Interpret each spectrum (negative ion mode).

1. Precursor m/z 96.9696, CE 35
51.3235 8; 53.4871 9; 54.3090 8; 60.9927 100 [CHO3- loss of HCl]; 65.9395 9
66.6597 10; 72.3389 10; 76.6075 10; 78.9587 67 [CClO2- loss of H2O]
Best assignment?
Likely formula CH3ClO3 ([M-H]-, ion CH2ClO3-). A better scan would help confirm this. tR 1080 s.
Structure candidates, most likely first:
- 0.23 chloromethanetriol, OC(O)(O)Cl as [M-H]-
- 0.09 Carbonic acid, O=C(O)O as [M+Cl]-
- 0.68 other

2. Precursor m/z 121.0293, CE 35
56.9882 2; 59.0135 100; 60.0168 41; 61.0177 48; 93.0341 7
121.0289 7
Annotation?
Likely formula C7H6O2 ([M-H]-, ion C7H5O2-). tR 1081 s.

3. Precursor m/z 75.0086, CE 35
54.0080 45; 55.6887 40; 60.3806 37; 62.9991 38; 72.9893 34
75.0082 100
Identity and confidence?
Ion formula probably C2H3O3-. A better scan would help confirm this. Some main peaks are unassigned, so the spectrum may be mixed. tR 1081 s.

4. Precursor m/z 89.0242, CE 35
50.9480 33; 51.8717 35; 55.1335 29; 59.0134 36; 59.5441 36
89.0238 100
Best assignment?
The ion is C3H5O3-. May be an in-source fragment. tR 1082 s.

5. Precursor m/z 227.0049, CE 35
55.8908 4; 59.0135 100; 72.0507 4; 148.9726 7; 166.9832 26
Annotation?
Losses from the precursor: C2H4O2 to 166.9832. Tentative formulas, best first: C8H8N2O2PS- (69% of fragment height). tR 1082 s.

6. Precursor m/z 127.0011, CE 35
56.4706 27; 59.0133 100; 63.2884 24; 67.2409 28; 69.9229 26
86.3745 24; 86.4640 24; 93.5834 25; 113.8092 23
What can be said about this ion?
Ion formula probably C3H4NaO4-. Another ion of the same compound would help confirm this. Some main peaks are unassigned, so the spectrum may be mixed. tR 1082 s.

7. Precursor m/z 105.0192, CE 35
59.0135 100 [C2H3O2- loss of CH2O2]
Identity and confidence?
The ion is C3H5O4-. A better scan would help confirm this. tR 1083 s.

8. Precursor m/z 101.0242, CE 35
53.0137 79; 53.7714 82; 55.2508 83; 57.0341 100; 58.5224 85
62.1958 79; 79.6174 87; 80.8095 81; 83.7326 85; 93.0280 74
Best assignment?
Ion formula probably C4H5O3-. A better scan would help confirm this. Some main peaks are unassigned, so the spectrum may be mixed. tR 1084 s.

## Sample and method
Organism or sample type: Vibrio cholerae
Instrument: Thermo Fusion Orbitrap
Run details: material: bacterial cells; strain: N16961 background; method: hilic neg; factor: mutanat; sample source: Bacterial origin
Dataset: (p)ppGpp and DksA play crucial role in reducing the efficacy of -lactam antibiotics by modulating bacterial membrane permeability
